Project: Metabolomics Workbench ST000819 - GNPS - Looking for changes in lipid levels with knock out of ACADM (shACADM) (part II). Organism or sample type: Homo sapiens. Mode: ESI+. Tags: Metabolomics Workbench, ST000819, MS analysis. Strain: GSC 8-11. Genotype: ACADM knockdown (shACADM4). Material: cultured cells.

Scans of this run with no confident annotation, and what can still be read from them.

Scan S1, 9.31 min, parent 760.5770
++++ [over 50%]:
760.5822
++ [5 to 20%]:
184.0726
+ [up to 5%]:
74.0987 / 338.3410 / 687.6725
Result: Tentatively the lipid PC 34:1 (C42H82NO8P, [M+H]+).

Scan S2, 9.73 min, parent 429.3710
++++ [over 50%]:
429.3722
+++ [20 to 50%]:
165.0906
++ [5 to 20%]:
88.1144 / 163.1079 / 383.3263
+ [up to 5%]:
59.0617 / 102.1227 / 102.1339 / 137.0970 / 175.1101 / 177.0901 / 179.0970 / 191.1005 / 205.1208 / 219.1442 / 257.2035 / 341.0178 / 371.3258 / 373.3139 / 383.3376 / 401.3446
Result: Ion formula probably C29H49O2+. The call may need more than this one scan.

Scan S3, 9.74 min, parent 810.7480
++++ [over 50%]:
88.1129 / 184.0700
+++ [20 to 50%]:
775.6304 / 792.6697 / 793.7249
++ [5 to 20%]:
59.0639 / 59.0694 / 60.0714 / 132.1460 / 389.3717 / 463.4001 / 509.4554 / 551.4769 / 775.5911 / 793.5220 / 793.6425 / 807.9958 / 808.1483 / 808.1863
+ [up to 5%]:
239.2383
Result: Precursor loses NH3 to 793.7249. By mass alone: 88.1129 C5H14N+. No formula scored well. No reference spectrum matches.

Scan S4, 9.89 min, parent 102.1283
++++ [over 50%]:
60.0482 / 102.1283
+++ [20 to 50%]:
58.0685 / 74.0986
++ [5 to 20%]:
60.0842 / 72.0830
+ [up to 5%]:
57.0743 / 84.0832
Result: Ion formula probably C6H16N+. Much of the strong signal is not assigned to this ion.

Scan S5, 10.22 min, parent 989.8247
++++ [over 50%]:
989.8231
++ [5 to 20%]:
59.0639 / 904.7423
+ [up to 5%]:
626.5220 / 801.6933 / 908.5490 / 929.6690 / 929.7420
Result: Ion formula probably C63H109N2O6+. This ion alone may not settle the call.

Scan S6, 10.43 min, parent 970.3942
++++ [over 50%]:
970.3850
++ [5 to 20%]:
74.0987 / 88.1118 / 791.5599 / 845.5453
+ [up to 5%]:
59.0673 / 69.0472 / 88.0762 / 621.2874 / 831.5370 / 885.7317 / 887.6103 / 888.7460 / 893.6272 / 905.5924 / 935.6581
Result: By mass alone: 88.1118 C5H14N+, 88.0762 C4H10NO+. No formula scored well. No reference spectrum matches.

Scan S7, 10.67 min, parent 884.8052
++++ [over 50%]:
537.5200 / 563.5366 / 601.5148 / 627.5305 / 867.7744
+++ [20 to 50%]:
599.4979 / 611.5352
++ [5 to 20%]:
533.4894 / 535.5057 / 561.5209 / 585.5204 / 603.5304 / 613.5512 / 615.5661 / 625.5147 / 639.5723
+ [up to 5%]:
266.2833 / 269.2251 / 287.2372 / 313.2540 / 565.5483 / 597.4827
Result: Likely formula C57H102O5 ([M+NH4]+, ion C57H106NO5+). Likely class: Glycerolipids.

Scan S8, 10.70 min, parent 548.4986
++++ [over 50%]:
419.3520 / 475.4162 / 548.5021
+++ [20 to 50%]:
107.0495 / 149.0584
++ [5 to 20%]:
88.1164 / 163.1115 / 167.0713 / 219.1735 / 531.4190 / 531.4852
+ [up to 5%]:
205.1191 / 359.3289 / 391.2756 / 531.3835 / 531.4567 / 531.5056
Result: [M+NH4]+ of C35H62O3; probably Irganox 1076, CCCCCCCCCCCCCCCCCCOC(=O)CCc1cc(C(C)(C)C)c(O)c(C(C)(C)C)c1 or a near isomer. Likely class: Fatty Acyls.
Chance of each structure for C35H62O3 [M+NH4]+: 38% Irganox 1076, CCCCCCCCCCCCCCCCCCOC(=O)CCc1cc(C(C)(C)C)c(O)c(C(C)(C)C)c1; 3% octadecyl 3-(2,3-ditert-butyl-4-hydroxyphenyl)propanoate, CCCCCCCCCCCCCCCCCCOC(=O)CCc1ccc(O)c(C(C)(C)C)c1C(C)(C)C; 59% other

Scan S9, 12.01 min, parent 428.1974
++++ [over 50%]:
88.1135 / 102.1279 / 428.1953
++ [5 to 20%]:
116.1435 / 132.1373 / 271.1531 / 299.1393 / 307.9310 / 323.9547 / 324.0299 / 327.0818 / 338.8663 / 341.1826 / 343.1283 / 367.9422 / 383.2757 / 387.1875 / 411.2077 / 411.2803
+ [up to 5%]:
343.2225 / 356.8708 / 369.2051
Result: By mass alone: 132.1373 C7H18NO+, 116.1435 C7H18N+, 102.1279 C6H16N+. No formula scored well. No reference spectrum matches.

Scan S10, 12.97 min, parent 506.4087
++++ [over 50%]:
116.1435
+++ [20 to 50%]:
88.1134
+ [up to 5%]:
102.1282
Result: By mass alone: 116.1435 C7H18N+. Candidate ion formulas, none certain: C33H52N3O+ 0.79. If right, neutral C33H51N3O, [M+H]+. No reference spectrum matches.

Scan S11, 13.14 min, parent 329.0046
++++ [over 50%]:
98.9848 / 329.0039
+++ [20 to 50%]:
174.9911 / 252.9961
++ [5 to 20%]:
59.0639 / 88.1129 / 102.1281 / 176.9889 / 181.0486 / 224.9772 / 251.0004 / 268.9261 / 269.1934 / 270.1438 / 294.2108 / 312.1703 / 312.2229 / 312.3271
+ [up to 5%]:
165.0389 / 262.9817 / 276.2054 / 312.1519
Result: By mass alone: 102.1281 C6H16N+, 88.1129 C5H14N+. No formula scored well. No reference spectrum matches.

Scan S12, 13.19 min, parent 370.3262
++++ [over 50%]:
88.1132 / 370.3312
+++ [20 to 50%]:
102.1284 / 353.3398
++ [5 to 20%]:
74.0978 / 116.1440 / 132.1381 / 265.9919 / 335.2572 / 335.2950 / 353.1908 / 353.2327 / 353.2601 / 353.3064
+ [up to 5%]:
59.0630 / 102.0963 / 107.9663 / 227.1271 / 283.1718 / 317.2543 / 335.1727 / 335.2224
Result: By mass alone: 132.1381 C7H18NO+, 116.1440 C7H18N+, 102.1284 C6H16N+. No formula scored well. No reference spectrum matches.

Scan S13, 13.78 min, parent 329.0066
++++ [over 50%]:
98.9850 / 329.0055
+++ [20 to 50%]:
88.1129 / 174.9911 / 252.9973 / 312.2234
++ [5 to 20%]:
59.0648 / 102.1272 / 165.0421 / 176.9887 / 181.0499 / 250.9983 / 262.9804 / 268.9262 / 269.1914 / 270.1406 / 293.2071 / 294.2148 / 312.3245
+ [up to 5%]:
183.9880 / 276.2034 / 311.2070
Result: By mass alone: 102.1272 C6H16N+, 88.1129 C5H14N+. No formula scored well. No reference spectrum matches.

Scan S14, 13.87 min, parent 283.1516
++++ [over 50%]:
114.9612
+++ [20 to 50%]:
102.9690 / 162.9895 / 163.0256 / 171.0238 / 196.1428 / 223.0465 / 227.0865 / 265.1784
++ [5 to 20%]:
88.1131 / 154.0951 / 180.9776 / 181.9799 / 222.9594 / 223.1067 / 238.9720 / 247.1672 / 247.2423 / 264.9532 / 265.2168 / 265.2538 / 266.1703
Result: No formula scored well. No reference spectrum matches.

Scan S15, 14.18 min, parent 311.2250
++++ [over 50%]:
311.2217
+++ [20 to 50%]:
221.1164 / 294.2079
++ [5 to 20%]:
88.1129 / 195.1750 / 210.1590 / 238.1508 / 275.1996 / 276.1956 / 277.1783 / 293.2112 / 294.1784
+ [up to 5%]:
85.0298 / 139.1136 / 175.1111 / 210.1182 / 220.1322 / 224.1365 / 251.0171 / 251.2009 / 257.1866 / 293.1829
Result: By mass alone: 88.1129 C5H14N+. No formula scored well. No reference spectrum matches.

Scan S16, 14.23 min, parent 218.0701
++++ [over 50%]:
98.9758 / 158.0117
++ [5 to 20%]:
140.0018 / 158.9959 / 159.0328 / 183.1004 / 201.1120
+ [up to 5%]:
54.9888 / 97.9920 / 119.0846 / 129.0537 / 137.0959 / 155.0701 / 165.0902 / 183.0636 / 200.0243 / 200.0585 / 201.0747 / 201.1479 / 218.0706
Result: Likely calcium adduct ion: CaC7H16NO4+.

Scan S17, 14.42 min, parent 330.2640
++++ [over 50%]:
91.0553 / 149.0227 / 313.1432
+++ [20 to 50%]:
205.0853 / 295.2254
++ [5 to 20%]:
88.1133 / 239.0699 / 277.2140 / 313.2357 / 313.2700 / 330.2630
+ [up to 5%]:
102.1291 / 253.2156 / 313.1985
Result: The ion is C18H36NO4+.

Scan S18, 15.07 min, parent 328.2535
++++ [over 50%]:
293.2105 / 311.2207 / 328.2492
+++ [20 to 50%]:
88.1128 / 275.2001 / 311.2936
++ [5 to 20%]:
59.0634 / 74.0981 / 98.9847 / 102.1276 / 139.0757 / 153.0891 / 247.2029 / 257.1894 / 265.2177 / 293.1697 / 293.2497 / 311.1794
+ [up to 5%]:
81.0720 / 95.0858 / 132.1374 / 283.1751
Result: By mass alone: 102.1276 C6H16N+, 88.1128 C5H14N+. No formula scored well. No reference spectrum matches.

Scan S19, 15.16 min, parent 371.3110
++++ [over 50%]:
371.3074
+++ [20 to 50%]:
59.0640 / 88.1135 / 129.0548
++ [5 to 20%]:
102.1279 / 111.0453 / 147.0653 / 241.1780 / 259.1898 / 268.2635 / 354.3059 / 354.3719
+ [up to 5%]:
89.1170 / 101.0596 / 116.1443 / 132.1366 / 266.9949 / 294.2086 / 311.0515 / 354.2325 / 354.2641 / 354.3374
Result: By mass alone: 129.0548 C6H9O3+, 116.1443 C7H18N+, 102.1279 C6H16N+. No formula scored well. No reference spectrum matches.

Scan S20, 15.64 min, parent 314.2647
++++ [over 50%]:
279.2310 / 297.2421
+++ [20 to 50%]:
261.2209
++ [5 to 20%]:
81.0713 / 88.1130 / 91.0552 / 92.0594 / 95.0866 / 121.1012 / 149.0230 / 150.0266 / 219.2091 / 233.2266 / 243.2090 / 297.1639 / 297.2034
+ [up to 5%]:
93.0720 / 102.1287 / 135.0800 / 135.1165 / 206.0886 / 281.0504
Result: By mass alone: 88.1130 C5H14N+. No formula scored well. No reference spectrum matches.

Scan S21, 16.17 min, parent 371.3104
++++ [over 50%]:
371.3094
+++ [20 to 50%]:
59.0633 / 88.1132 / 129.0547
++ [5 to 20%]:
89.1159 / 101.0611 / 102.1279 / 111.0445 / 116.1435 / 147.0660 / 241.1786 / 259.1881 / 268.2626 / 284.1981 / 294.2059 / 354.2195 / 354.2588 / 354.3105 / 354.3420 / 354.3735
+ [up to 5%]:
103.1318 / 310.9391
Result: By mass alone: 116.1435 C7H18N+, 111.0445 C6H7O2+, 102.1279 C6H16N+. No formula scored well. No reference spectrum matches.

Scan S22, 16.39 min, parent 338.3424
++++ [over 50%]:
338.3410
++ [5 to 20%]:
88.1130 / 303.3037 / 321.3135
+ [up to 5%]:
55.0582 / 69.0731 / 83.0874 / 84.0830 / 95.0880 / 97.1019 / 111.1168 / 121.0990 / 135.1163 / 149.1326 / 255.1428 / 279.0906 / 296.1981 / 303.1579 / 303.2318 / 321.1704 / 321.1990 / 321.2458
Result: Tentatively the lipid FA 22:1 amide (C22H43NO, [M+H]+).
